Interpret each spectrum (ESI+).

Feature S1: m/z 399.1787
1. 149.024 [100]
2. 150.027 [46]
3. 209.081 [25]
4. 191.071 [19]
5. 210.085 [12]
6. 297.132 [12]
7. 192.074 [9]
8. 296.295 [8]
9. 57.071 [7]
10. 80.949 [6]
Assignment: Tentatively Tributyl citrate, CCCCOC(=O)CC(O)(CC(=O)OCCCC)C(=O)OCCCC (C18H32O7, [M+K]+). Another ion of the same compound would help confirm this. Estimated probability 0.68. The spectrum may be mixed. RT 153 s. Collision energy 27.5.
Fragment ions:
- 209.081 = C11H13O4+ (C7H19KO3 lost)
- 191.071 = C11H11O3+
- 149.024 = C8H5O3+
- 57.071 = C4H9+

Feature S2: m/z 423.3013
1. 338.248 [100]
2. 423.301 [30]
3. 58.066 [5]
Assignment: Formula candidates: C27H39N2O2+ (score 0.86, explains 72%). If right, neutral C27H38N2O2, [M+H]+. Under C27H39N2O2+: main product ions: 338.248 C23H32NO+, 58.066 C3H8N+. RT 153 s. Collision energy 27.5.

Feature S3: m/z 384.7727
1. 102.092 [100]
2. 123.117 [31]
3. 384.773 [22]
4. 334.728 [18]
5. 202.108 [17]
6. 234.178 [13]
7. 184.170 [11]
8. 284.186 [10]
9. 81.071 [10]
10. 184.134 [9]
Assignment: Small ions: 123.117 C9H15+, 102.092 C5H12NO+, 81.071 C6H9+. The spectrum may be mixed. RT 154 s. Collision energy 27.5.

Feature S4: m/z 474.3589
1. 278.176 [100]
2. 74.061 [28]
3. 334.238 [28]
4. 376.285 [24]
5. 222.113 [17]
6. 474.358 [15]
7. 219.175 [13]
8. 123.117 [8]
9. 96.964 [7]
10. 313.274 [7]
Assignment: Ion formula probably C29H48NO4+. The call may need more than this one scan. Estimated probability 0.56. RT 154 s. Collision energy 27.5.
Fragment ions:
- 474.358 = C29H48NO4+ precursor
- 313.274 = C19H37O3+ (C10H11NO lost)
- 278.176 = C16H24NO3+ (C13H24O lost)
- 222.113 = C12H16NO3+
- 219.175 = C15H23O+
- 123.117 = C9H15+

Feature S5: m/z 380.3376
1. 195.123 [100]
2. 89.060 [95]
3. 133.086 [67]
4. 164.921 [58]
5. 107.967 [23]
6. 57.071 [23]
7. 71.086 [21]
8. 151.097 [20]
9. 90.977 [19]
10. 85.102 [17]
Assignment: Tentatively 3,6,9,12-Tetraoxatetracosan-1-ol, CCCCCCCCCCCCOCCOCCOCCOCCO or a related isomer (C20H42O5, [M+NH4]+). Estimated probability 0.58. RT 154 s. Collision energy 27.5.
Structure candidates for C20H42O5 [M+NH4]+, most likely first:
- 3,6,9,12-Tetraoxatetracosan-1-ol, CCCCCCCCCCCCOCCOCCOCCOCCO 58%
- 2-[2-[2-(2-dodecan-2-yloxyethoxy)ethoxy]ethoxy]ethanol, CCCCCCCCCCC(C)OCCOCCOCCOCCO 15%
- other 27%
Fragment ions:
- 195.123 = C8H19O5+ (C12H27N lost)
- 151.097 = C6H15O4+
- 85.102 = C6H13+
- 71.086 = C5H11+
- 57.071 = C4H9+

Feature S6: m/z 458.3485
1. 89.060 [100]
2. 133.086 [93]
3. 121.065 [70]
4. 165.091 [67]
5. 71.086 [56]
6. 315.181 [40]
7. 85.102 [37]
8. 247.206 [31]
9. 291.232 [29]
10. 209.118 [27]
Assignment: Tentatively CCCCCCCCCc1ccc(OCCOCCOCCOCCOCCO)cc1 or a related isomer (C25H44O6, [M+NH4]+). Estimated probability 0.51. RT 155 s. Collision energy 27.5.
Structure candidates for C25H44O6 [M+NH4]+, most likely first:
- CCCCCCC(C)(C)c1ccc(OCCOCCOCCOCCOCCO)cc1 28%
- CCCCCCCCCc1ccc(OCCOCCOCCOCCOCCO)cc1 14%
- other 58%
Fragment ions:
- 247.206 = C17H27O+
- 209.118 = C12H17O3+
- 165.091 = C10H13O2+
- 121.065 = C8H9O+
- 85.102 = C6H13+
- 71.086 = C5H11+

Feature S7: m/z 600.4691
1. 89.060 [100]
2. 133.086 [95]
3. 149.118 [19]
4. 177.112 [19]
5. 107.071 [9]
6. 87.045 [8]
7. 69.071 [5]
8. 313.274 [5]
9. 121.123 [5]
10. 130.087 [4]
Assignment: Likely Polidocanol, CCCCCCCCCCCCOCCOCCOCCOCCOCCOCCOCCOCCOCCO or a close isomer (C30H62O10, [M+NH4]+). Estimated probability 0.84. RT 155 s. Collision energy 27.5.
Structure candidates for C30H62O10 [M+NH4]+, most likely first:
- Polidocanol, CCCCCCCCCCCCOCCOCCOCCOCCOCCOCCOCCOCCOCCO 84%
- other 16%
Fragment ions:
- 313.274 = C19H37O3+
- 177.112 = C8H17O4+
- 149.118 = C7H17O3+
- 133.086 = C6H13O3+
- 107.071 = C4H11O3+
- 89.060 = C4H9O2+
- 87.045 = C4H7O2+
- 69.071 = C5H9+

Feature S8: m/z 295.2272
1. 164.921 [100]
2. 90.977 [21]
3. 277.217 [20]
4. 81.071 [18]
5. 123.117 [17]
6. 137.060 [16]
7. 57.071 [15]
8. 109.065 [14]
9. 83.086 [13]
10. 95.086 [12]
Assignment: The ion is C18H31O3+. Estimated probability 0.99. The spectrum may be mixed. RT 156 s. Collision energy 27.5.
Fragment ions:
- 277.217 = C18H29O2+ (H2O lost)
- 137.060 = C8H9O2+ (C10H22O lost)
- 123.117 = C9H15+ (C9H16O3 lost)
- 109.065 = C7H9O+ (C11H22O2 lost)
- 95.086 = C7H11+
- 83.086 = C6H11+
- 81.071 = C6H9+
- 57.071 = C4H9+

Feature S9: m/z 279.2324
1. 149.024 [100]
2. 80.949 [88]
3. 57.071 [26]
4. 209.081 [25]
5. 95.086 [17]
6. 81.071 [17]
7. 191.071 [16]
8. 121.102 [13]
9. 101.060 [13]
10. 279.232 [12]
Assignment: The ion is C18H31O2+. A better scan would help confirm this. Some main peaks are unassigned, so the spectrum may be mixed. The spectrum may be mixed. RT 156 s. Collision energy 27.5.

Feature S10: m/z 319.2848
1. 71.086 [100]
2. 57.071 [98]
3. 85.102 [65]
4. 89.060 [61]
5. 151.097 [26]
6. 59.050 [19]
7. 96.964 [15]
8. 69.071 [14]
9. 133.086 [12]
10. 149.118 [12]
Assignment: Ion C18H39O4+, likely [M+H]+ of C18H38O4; structure open. Class: Organooxygen compounds. Estimated probability 0.93. RT 157 s. Collision energy 27.5.
Structure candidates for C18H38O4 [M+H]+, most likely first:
- Triethylene Glycol Monododecyl Ether, CCCCCCCCCCCCOCCOCCOCCO 30%
- other 70%
Fragment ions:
- 151.097 = C6H15O4+ (C12H24 lost)
- 149.118 = C7H17O3+ (C11H22O lost)
- 85.102 = C6H13+
- 71.086 = C5H11+
- 69.071 = C5H9+
- 59.050 = C3H7O+
- 57.071 = C4H9+

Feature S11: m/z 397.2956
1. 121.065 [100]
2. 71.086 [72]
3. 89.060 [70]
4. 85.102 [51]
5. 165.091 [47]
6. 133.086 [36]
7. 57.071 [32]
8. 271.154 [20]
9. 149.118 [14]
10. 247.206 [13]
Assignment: Tentatively nonoxynol 4, CCCCCCCCCc1ccc(OCCOCCOCCOCCO)cc1 or a related isomer (C23H40O5, [M+H]+). Estimated probability 0.51. RT 157 s. Collision energy 27.5.
Structure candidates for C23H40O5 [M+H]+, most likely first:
- CCCCCCC(C)(C)c1ccc(OCCOCCOCCOCCO)cc1 17%
- nonoxynol 4, CCCCCCCCCc1ccc(OCCOCCOCCOCCO)cc1 15%
- other 68%
Fragment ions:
- 165.091 = C10H13O2+
- 149.118 = C7H17O3+
- 121.065 = C8H9O+
- 85.102 = C6H13+
- 71.086 = C5H11+
- 57.071 = C4H9+

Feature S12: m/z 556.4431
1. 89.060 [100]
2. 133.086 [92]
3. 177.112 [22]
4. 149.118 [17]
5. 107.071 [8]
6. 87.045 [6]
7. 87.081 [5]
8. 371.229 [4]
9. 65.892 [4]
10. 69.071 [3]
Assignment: Tentatively Octaethylene glycol monododecyl ether, CCCCCCCCCCCCOCCOCCOCCOCCOCCOCCOCCOCCO or a related isomer (C28H58O9, [M+NH4]+). Class: Organooxygen compounds. Estimated probability 0.70. RT 158 s. Collision energy 27.5.
Structure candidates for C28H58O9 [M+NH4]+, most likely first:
- Octaethylene glycol monododecyl ether, CCCCCCCCCCCCOCCOCCOCCOCCOCCOCCOCCOCCO 70%
- other 30%
Fragment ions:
- 371.229 = C16H35O9+ (C12H27N lost)
- 177.112 = C8H17O4+
- 149.118 = C7H17O3+
- 133.086 = C6H13O3+
- 107.071 = C4H11O3+
- 89.060 = C4H9O2+
- 87.081 = C5H11O+
- 87.045 = C4H7O2+

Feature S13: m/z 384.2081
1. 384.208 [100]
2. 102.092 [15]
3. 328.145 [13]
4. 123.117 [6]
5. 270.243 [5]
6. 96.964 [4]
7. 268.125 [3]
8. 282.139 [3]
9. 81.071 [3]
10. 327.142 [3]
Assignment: Precursor loses C4H8 to 328.145. Small ions: 123.117 C9H15+, 102.092 C5H12NO+, 81.071 C6H9+. RT 158 s. Collision energy 27.5.

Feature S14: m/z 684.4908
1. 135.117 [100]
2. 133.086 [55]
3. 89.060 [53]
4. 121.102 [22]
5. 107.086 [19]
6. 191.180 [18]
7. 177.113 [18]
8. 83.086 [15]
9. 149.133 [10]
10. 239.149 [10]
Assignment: Ion C34H70NO12+, likely [M+NH4]+ of C34H66O12; structure open. Estimated probability 0.70. RT 159 s. Collision energy 27.5.
Structure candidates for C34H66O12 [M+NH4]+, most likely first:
- CC(C)CC(C)(C#CC(C)(CC(C)C)OCCOCCOCCOCCOCCO)OCCOCCOCCOCCOCCO 35%
- other 65%
Fragment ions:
- 239.149 = C10H23O6+
- 191.180 = C14H23+
- 177.113 = C8H17O4+
- 149.133 = C11H17+
- 135.117 = C10H15+
- 133.086 = C6H13O3+
- 121.102 = C9H13+
- 107.086 = C8H11+
- 89.060 = C4H9O2+
- 83.086 = C6H11+

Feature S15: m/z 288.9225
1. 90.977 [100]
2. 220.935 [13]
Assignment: Likely inorganic or metal-containing ion. Estimated probability 0.80. RT 159 s. Collision energy 27.5.

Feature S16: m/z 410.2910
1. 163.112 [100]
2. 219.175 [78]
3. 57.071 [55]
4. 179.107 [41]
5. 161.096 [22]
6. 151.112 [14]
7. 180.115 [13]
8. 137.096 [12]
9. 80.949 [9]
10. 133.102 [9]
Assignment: Ion formula probably C23H40NO5+. Estimated probability 0.82. RT 160 s. Collision energy 27.5.
Fragment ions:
- 219.175 = C15H23O+ (C8H17NO4 lost)
- 180.115 = C11H16O2+•
- 179.107 = C11H15O2+
- 163.112 = C11H15O+
- 161.096 = C11H13O+
- 151.112 = C10H15O+
- 137.096 = C9H13O+
- 133.102 = C10H13+
- 57.071 = C4H9+

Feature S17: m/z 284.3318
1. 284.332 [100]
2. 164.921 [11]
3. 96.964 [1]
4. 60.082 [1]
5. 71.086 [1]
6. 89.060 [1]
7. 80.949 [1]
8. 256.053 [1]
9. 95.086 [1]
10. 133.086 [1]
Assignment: Ion formula probably C19H42N+. The call may need more than this one scan. RT 160 s. Collision energy 27.5.

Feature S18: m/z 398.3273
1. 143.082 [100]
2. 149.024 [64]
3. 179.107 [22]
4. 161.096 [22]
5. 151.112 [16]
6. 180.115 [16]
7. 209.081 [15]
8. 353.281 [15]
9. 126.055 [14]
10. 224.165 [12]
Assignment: Ion formula probably C23H44NO4+. A better scan would help confirm this. RT 161 s. Collision energy 27.5.

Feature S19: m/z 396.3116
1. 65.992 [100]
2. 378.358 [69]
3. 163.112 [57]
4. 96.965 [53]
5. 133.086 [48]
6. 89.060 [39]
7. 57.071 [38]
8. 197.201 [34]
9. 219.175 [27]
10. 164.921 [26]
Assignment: Ion formula probably C23H42NO4+. Some main peaks are unassigned, so the spectrum may be mixed. RT 161 s. Collision energy 27.5.

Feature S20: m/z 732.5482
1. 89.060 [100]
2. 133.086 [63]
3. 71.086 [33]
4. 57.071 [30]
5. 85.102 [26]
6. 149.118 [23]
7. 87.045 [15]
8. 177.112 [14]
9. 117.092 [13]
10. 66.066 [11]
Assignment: Ion C36H78NO13+, likely [M+NH4]+ of C36H74O13; structure open. Class: Organooxygen compounds. Estimated probability 0.88. RT 161 s. Collision energy 27.5.
Structure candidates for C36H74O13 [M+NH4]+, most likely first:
- CCCCCCCCCCCCOCCOCCOCCOCCOCCOCCOCCOCCOCCOCCOCCOCCO 46%
- other 54%
Fragment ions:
- 177.112 = C8H17O4+
- 149.118 = C7H17O3+
- 133.086 = C6H13O3+
- 117.092 = C6H13O2+
- 89.060 = C4H9O2+
- 87.045 = C4H7O2+
- 85.102 = C6H13+
- 71.086 = C5H11+
- 57.071 = C4H9+

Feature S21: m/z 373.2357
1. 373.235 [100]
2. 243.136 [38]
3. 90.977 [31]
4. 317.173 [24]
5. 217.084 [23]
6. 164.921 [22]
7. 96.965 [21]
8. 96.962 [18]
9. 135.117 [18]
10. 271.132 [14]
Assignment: Ion formula probably C21H34NaO4+. Estimated probability 0.70. RT 162 s. Collision energy 27.5.
Fragment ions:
- 373.235 = C21H34NaO4+ precursor
- 317.173 = C17H26NaO4+ (C4H8 lost)
- 271.132 = C15H20NaO3+ (C6H14O lost)
- 243.136 = C14H20NaO2+ (C7H14O2 lost)
- 217.084 = C11H14NaO3+ (C10H20O lost)
- 135.117 = C10H15+

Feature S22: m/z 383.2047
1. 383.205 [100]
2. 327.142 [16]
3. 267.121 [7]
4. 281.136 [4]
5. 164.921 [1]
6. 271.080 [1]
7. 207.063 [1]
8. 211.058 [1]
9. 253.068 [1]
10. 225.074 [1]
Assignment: Likely Tributyl citrate, CCCCOC(=O)CC(O)(CC(=O)OCCCC)C(=O)OCCCC (C18H32O7, [M+Na]+). Estimated probability 0.88. RT 163 s. Collision energy 27.5.
Structure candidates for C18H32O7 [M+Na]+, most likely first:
- Tributyl citrate, CCCCOC(=O)CC(O)(CC(=O)OCCCC)C(=O)OCCCC 88%
- tris(2-methylpropyl) 2-hydroxypropane-1,2,3-tricarboxylate, CC(C)COC(=O)CC(O)(CC(=O)OCC(C)C)C(=O)OCC(C)C 6%
- other 6%
Fragment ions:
- 383.205 = C18H32NaO7+ precursor
- 327.142 = C14H24NaO7+ (C4H8 lost)
- 281.136 = C13H22NaO5+ (C5H10O2 lost)
- 271.080 = C10H16NaO7+ (C8H16 lost)
- 267.121 = C12H20NaO5+ (C6H12O2 lost)
- 207.063 = C9H12NaO4+ (C9H20O3 lost)

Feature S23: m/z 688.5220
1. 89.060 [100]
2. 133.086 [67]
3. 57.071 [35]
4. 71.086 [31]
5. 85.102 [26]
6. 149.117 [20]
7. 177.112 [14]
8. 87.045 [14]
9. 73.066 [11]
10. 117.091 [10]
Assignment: Tentatively CCCCCCCCCCCCOCCOCCOCCOCCOCCOCCOCCOCCOCCOCCOCCO or a related isomer (C34H70O12, [M+NH4]+). Estimated probability 0.56. RT 163 s. Collision energy 27.5.
Structure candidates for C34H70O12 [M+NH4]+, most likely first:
- CCCCCCCCCCCCOCCOCCOCCOCCOCCOCCOCCOCCOCCOCCOCCO 56%
- other 44%
Fragment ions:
- 177.112 = C8H17O4+
- 149.117 = C7H17O3+
- 133.086 = C6H13O3+
- 117.091 = C6H13O2+
- 89.060 = C4H9O2+
- 87.045 = C4H7O2+
- 85.102 = C6H13+
- 73.066 = C4H9O+
- 71.086 = C5H11+
- 57.071 = C4H9+

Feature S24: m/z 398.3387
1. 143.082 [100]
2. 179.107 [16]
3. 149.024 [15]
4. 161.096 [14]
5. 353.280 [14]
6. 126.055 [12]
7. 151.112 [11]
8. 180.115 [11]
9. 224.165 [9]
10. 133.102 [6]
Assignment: Formula candidates: C22H44N3O3+ (score 0.53, explains 73%). If right, neutral C22H43N3O3, [M+H]+. Under C22H44N3O3+: main product ions: 224.165 C13H22NO2+, 180.115 C9H14N3O+, 179.107 C11H15O2+, 161.096 C11H13O+, 151.112 C10H15O+, 149.024 C8H5O3+, 143.082 C6H11N2O2+, 133.102 C10H13+, 126.055 C6H8NO2+. The spectrum may be mixed. RT 163 s. Collision energy 27.5.

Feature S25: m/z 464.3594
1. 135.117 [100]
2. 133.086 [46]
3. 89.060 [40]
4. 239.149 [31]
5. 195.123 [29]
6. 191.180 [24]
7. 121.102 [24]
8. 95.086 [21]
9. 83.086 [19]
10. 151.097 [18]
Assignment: Ion formula probably C24H50NO7+. The call may need more than this one scan. Estimated probability 0.81. RT 163 s. Collision energy 27.5.
Structure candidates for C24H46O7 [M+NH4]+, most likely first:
- Tetraethylene glycol di(2-ethylhexanoate), CCCCC(CC)C(=O)OCCOCCOCCOCCOC(=O)C(CC)CCCC 48%
- 2-[2-[2-(2-octanoyloxyethoxy)ethoxy]ethoxy]ethyl octanoate, CCCCCCCC(=O)OCCOCCOCCOCCOC(=O)CCCCCCC 3%
- other 49%
Fragment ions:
- 239.149 = C10H23O6+
- 195.123 = C8H19O5+
- 191.180 = C14H23+
- 151.097 = C6H15O4+
- 135.117 = C10H15+
- 121.102 = C9H13+
- 95.086 = C7H11+
- 83.086 = C6H11+

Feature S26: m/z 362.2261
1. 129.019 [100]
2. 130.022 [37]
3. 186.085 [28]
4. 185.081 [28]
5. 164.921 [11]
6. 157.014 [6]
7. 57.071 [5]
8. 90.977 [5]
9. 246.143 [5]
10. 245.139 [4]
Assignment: Likely Tributyl citrate, CCCCOC(=O)CC(O)(CC(=O)OCCCC)C(=O)OCCCC (C18H32O7, [M+H]+). The selected precursor is its M+1 isotope peak. Estimated probability 0.77. RT 164 s. Collision energy 27.5.

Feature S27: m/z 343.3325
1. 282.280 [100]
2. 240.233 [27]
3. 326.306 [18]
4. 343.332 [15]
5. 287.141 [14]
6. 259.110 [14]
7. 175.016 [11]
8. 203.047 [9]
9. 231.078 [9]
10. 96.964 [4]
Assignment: Formula candidates: C20H43N2O2+ (score 0.91, explains 47%). If right, neutral C20H42N2O2, [M+H]+. Under C20H43N2O2+: peaks explained: 326.306 C20H40NO2+, 282.280 C18H36NO+, 240.233 C15H30NO+. The spectrum may be mixed. RT 164 s. Collision energy 27.5.

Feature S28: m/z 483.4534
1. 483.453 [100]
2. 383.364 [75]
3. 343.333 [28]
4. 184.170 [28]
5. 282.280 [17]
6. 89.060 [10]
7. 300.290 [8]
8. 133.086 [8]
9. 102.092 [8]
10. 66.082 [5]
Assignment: Small ions: 133.086 C6H13O3+, 102.092 C5H12NO+, 89.060 C4H9O2+. RT 166 s. Collision energy 27.5.

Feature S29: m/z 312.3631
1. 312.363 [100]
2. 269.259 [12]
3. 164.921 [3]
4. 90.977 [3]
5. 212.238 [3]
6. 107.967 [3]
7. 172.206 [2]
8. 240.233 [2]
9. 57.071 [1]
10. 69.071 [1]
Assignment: Small ions: 172.206 C11H26N+, 69.071 C5H9+. RT 166 s. Collision energy 27.5.

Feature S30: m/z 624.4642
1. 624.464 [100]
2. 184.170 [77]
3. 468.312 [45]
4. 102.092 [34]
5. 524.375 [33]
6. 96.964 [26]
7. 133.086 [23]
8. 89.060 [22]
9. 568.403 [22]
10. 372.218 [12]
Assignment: Precursor loses C4H8 to 568.403. Small ions: 133.086 C6H13O3+, 102.092 C5H12NO+, 89.060 C4H9O2+. RT 167 s. Collision energy 27.5.

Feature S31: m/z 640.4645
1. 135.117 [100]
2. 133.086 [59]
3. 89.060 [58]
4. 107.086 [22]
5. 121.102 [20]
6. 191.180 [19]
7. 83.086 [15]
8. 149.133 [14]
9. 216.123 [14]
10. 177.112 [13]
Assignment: Ion formula probably C32H66NO11+. The call may need more than this one scan. Estimated probability 0.79. RT 169 s. Collision energy 27.5.
Fragment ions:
- 216.123 = C10H18NO4+
- 191.180 = C14H23+
- 177.112 = C8H17O4+
- 149.133 = C11H17+
- 135.117 = C10H15+
- 133.086 = C6H13O3+
- 121.102 = C9H13+
- 107.086 = C8H11+
- 89.060 = C4H9O2+
- 83.086 = C6H11+

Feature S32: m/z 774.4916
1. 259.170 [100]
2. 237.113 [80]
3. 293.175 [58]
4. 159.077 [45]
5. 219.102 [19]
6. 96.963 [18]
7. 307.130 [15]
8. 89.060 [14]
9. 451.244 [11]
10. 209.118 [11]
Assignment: Small ions: 159.077 C6H11N2O3+, 89.060 C4H9O2+. RT 170 s. Collision energy 27.5.

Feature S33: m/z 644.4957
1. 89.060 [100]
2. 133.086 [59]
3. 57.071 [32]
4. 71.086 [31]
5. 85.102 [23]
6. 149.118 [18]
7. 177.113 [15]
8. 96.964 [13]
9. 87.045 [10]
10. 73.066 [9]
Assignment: Tentatively CCCCCCCCCCCCOCCOCCOCCOCCOCCOCCOCCOCCOCCOCCO or a related isomer (C32H66O11, [M+NH4]+). Estimated probability 0.52. RT 171 s. Collision energy 27.5.
Structure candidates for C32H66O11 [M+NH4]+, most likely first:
- CCCCCCCCCCCCOCCOCCOCCOCCOCCOCCOCCOCCOCCOCCO 52%
- other 48%
Fragment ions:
- 177.113 = C8H17O4+
- 149.118 = C7H17O3+
- 133.086 = C6H13O3+
- 89.060 = C4H9O2+
- 87.045 = C4H7O2+
- 85.102 = C6H13+
- 73.066 = C4H9O+
- 71.086 = C5H11+
- 57.071 = C4H9+

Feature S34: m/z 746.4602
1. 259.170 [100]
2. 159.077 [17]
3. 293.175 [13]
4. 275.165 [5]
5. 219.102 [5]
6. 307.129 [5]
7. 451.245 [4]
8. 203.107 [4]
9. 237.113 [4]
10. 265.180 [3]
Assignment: Ion formula probably C40H64N3O10+. Estimated probability 0.54. RT 171 s. Collision energy 27.5.
Fragment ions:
- 451.245 = C23H35N2O7+
- 307.129 = C15H19N2O5+
- 293.175 = C17H25O4+
- 275.165 = C17H23O3+
- 259.170 = C17H23O2+
- 219.102 = C13H15O3+
- 159.077 = C6H11N2O3+

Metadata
Species: Homo sapiens
Acquired on: Thermo Q Exactive Orbitrap
Material: adipose tissue
Extract: acetonitrile phase (polar lipids)
Clinical group: healthy
Sample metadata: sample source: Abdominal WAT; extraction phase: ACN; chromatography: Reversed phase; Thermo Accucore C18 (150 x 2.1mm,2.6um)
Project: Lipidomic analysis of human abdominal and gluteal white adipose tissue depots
